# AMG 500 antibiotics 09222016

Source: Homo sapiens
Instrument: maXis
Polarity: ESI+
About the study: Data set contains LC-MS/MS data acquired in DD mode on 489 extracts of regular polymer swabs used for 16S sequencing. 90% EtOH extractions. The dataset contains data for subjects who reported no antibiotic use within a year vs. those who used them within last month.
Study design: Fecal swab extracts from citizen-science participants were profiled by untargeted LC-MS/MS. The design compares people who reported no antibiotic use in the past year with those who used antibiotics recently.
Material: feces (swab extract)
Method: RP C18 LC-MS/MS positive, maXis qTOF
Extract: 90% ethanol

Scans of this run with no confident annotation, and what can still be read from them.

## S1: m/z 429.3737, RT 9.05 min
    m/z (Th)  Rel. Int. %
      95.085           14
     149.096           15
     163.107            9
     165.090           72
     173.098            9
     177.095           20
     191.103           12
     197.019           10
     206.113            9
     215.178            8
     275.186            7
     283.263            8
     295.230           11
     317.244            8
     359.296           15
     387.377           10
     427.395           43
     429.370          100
Ion formula probably C29H49O2+.

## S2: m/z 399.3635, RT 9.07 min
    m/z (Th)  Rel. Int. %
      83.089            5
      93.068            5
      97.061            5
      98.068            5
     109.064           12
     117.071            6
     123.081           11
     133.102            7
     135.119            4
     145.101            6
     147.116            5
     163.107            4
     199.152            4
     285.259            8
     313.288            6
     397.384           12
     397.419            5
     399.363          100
Ion formula probably C28H47O+.

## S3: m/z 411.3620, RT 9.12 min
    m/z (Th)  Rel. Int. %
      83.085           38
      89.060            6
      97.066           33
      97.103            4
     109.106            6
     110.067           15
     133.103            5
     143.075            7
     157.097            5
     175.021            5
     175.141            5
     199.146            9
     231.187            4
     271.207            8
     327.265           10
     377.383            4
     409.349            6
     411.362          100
Ion formula probably C29H47O+. This scan alone may not settle the call.

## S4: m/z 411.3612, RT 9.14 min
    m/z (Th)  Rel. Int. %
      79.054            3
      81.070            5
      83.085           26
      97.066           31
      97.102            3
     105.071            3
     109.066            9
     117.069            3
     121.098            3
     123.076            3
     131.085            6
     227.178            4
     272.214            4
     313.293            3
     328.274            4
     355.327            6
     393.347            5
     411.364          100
Ion formula probably C29H47O+. This scan alone may not settle the call.

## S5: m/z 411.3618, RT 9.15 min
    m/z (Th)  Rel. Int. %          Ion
      79.052            3
      81.069            5      C6H9+
      83.086           37     C6H11+
      97.065           25     C6H9O+
      97.099            8
     109.065           20     C7H9O+
     123.080            7    C8H11O+
     130.079            4
     139.149           10
     145.107            3
     177.128            6   C12H17O+
     185.138            5
     186.136            3
     191.183            3
     213.168            3
     289.290            3
     397.346            3 C28H45O+ loss of CH2
     411.362          100 C29H47O+ (precursor)
Ion formula probably C29H47O+.
Candidates, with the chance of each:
Stigmasta-4,22-dien-3-one, CCC(C=CC(C)C1CCC2C3CCC4=CC(=O)CCC4(C)C3CCC12C)C(C)C as [M+H]+, p=14%
CCC(=CCC(C)C)C(C)C1CCC2C3CCC4=CC(=O)CCC4(C)C3CCC12C as [M+H]+, p=13%
C=C(CCC(C)C1CCC2C3CCC4=CC(=O)CCC4(C)C3CCC12C)C(C)(C)C as [M+H]+, p=9%
Halosterol A, CCC(CC(O)C(C)C1CCC2C3CCC4=CC(=O)CCC4(C)C3CCC12C)C(C)C as [M+H-H2O]+, p=5%
CC=C(CCC(C)C1CCC2C3CCC4=CC(=O)CCC4(C)C3CCC12C)C(C)C as [M+H]+, p=4%
something else, p=55%

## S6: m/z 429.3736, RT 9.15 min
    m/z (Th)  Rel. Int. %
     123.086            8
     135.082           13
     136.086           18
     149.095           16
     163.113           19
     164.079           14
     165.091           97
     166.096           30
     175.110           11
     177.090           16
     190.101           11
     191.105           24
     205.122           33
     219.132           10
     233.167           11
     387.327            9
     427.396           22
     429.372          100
The ion is C29H49O2+.

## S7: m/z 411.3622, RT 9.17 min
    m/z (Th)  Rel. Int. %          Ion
      83.086           27     C6H11+
      84.089            4
      95.087            2
      97.064           20     C6H9O+
      97.102            4
     109.065            6     C7H9O+
     119.088            2
     139.152            4
     145.101            3    C11H13+
     163.152            2
     174.119            2
     187.147            2    C14H19+
     209.194            2
     313.288            2 C23H37+ loss of C6H10O
     327.269            3 C23H35O+ loss of C6H12
     341.313            2
     409.380            3
     411.362          100 C29H47O+ (precursor)
Ion formula probably C29H47O+. This scan alone may not settle the call.
Candidates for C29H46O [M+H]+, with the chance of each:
Stigmasta-4,22-dien-3-one, CCC(C=CC(C)C1CCC2C3CCC4=CC(=O)CCC4(C)C3CCC12C)C(C)C, p=18%
CC(C)=C(C)CCC(C)C1CCC2C3C(C)CC4=CC(=O)CCC4(C)C3CCC12C, p=7%
C=C(CCC(C)C1CCC2C3CCC4=CC(=O)CCC4(C)C3CCC12C)C(C)(C)C, p=7%
something else, p=68%

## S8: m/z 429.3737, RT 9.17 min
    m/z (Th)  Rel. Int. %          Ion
     121.063           11
     131.087            8
     136.084            8
     137.097           24
     149.094           12
     164.085           10
     165.091          100  C10H13O2+
     166.096           18
     176.080            8
     177.092           13  C11H13O2+
     191.108           11
     205.117           12
     261.183            8  C17H25O2+
     303.236            6
     401.327           10
     411.359            8 C29H47O+ loss of H2O
     427.399            9
     429.372           84 C29H49O2+ (precursor)
The ion is C29H49O2+. This scan alone may not settle the call.

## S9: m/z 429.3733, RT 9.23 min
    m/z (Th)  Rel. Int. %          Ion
     121.065            8     C8H9O+
     136.089            8
     137.095           12
     161.095            6   C11H13O+
     163.108           18
     164.084           15
     165.091          100  C10H13O2+
     166.094            4
     177.089           12
     191.107            6  C12H15O2+
     205.123           13
     219.138            5  C14H19O2+
     233.161            4
     429.374           52 C29H49O2+ (precursor)
The ion is C29H49O2+. This scan alone may not settle the call.

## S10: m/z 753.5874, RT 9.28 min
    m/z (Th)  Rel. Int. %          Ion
     227.202            1
     255.233            2  C16H31O2+
     256.233            1
     311.294            1  C20H39O2+
     750.643            1
     753.586          100 C44H81O9+ (precursor)
Ion formula probably C44H81O9+. This scan alone may not settle the call.
Candidates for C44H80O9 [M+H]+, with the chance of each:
CCCCCCCCCCCCCCCC(=O)OCCOCCOCCOCCOCCOCCOCCOc1ccc(CCCCCCCC)cc1, p=26%
something else, p=74%

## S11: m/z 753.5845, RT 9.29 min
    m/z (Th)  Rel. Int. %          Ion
     227.198            1
     255.231            1  C16H31O2+
     256.236            1
     283.265            1
     284.270            1
     309.277            1  C20H37O2+
     753.584          100 C44H81O9+ (precursor)
Ion formula probably C44H81O9+. This scan alone may not settle the call.
Candidates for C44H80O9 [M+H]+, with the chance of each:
CCCCCCCCCCCCCCCC(=O)OCCOCCOCCOCCOCCOCCOCCOc1ccc(CCCCCCCC)cc1, p=23%
something else, p=77%

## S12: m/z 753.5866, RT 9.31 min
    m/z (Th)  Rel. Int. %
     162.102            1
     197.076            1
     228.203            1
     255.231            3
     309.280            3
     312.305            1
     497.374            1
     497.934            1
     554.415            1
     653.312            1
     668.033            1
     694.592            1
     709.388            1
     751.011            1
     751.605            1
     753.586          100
Ion formula probably C44H81O9+. This scan alone may not settle the call.

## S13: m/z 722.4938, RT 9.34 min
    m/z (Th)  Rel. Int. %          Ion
     251.048           16
     327.078           25
     363.176            5
     383.140           32
     384.148            5
     439.204           56 C26H32O4P+
     440.206           10
     495.265           77 C30H40O4P+
     496.269           31
     497.274            7
     551.335           18
     552.335            8
     607.390           33 C38H56O4P+
     608.395           19 C38H57O4P+•
     663.457          100
     664.458           42
     665.463           12
     685.441            9
Ion formula probably C44H69NO5P+.

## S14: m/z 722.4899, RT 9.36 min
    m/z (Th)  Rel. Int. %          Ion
     251.047           16
     327.079           39
     328.083            6
     383.145           11
     384.146            8
     439.205           36 C26H32O4P+
     440.207            7
     495.267           84 C30H40O4P+
     496.266           25
     551.325           22 C34H48O4P+
     552.332           11 C34H49O4P+•
     607.392           25 C38H56O4P+
     608.392           13
     663.454          100 C42H64O4P+ loss of C2H5NO
     664.459           46
     665.454           15 C41H64NO4P+•
     685.438            6
Ion formula probably C44H69NO5P+.

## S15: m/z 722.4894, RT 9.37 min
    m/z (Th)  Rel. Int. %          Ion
     251.044            4
     327.080           23
     383.140           13
     439.201           35 C26H32O4P+
     440.210            8
     495.263           47 C30H40O4P+
     496.268           15
     497.273            5
     551.330           12 C34H48O4P+
     552.338            5
     607.391           26 C38H56O4P+
     608.389           10
     663.452          100 C42H64O4P+ loss of C2H5NO
     664.456           49
     665.459            9
     685.441            5
Ion formula probably C44H69NO5P+.

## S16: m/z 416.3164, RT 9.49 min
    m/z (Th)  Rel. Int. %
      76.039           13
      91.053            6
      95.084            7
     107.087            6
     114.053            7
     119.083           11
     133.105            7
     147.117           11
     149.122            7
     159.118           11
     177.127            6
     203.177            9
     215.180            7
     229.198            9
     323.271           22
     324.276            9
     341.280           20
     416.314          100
The ion is C26H42NO3+. This scan alone may not settle the call.

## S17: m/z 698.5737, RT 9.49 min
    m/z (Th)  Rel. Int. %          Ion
      76.041           12
      81.069            6      C6H9+
     107.084            7
     109.101           12     C8H13+
     119.087           10
     125.099            7
     133.100            6    C10H13+
     135.116            8    C10H15+
     149.134            8
     189.166            6
     217.196            5    C16H25+
     323.273           15    C24H35+
     324.280            9
     341.287           13
     342.288           17
     416.315          100 C26H42NO3+
     417.317           34
     696.649            6
C44H76NO5+; most likely C44H75NO5 as [M+H]+. No structure assigned. This scan alone may not settle the call.
Candidates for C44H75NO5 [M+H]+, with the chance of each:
CCCCCCCCC=CCCCCCCCC(=O)OC1CCC2(C)C(CCC3C2CCC2(C)C(C(C)CCC(=O)NCC(=O)O)CCC32)C1, p=40%
something else, p=60%

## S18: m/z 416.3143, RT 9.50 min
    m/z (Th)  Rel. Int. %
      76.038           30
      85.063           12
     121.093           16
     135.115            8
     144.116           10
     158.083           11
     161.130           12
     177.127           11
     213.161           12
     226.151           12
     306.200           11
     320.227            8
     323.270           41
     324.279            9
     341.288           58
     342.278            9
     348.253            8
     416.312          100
Ion formula probably C26H42NO3+. This scan alone may not settle the call. Some main peaks are unassigned, so the spectrum may be mixed.

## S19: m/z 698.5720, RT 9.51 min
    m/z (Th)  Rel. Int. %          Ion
     147.114            5
     159.113            4
     177.123            5
     323.273           11    C24H35+
     341.281           16   C24H37O+
     416.315          100 C26H42NO3+
     417.318           29
     418.320            9
C44H76NO5+; most likely C44H75NO5 as [M+H]+. No structure assigned. This scan alone may not settle the call.
Candidates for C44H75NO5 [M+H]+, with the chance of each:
CCCCCCCCC=CCCCCCCCC(=O)OC1CCC2(C)C(CCC3C2CCC2(C)C(C(C)CCC(=O)NCC(=O)O)CCC32)C1, p=40%
something else, p=60%

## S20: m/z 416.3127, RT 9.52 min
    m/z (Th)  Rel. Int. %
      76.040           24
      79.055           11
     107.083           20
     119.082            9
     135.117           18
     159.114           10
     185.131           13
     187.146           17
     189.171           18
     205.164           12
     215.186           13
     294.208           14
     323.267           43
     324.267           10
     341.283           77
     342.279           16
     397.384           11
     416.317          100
Low-mass fragments fit 135.117 C10H15+, 76.040 C2H6NO2+.

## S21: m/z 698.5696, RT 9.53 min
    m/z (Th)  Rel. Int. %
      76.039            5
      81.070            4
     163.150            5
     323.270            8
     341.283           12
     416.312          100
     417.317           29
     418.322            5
Ion formula probably C44H76NO5+. This scan alone may not settle the call. Some main peaks are unassigned, so the spectrum may be mixed.

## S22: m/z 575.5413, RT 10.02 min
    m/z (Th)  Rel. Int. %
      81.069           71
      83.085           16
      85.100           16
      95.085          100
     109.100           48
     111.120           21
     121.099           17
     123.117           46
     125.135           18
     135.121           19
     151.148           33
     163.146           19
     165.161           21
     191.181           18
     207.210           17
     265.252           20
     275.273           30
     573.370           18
Low-mass fragments fit 151.148 C11H19+, 123.117 C9H15+, 95.085 C7H11+, 83.085 C6H11+.

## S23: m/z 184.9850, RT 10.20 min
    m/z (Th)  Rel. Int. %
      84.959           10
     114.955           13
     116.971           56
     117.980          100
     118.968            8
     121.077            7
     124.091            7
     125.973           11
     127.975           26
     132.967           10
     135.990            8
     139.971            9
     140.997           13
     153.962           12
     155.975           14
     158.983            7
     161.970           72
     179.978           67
Likely inorganic or metal-containing ion.

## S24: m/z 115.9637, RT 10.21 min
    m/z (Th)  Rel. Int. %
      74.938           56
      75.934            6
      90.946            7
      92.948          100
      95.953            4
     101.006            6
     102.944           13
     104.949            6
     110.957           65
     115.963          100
Likely inorganic or metal-containing ion.

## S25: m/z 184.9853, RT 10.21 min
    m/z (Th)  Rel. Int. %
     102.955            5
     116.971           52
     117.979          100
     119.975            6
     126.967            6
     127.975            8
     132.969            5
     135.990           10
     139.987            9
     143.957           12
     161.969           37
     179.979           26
Likely inorganic or metal-containing ion.
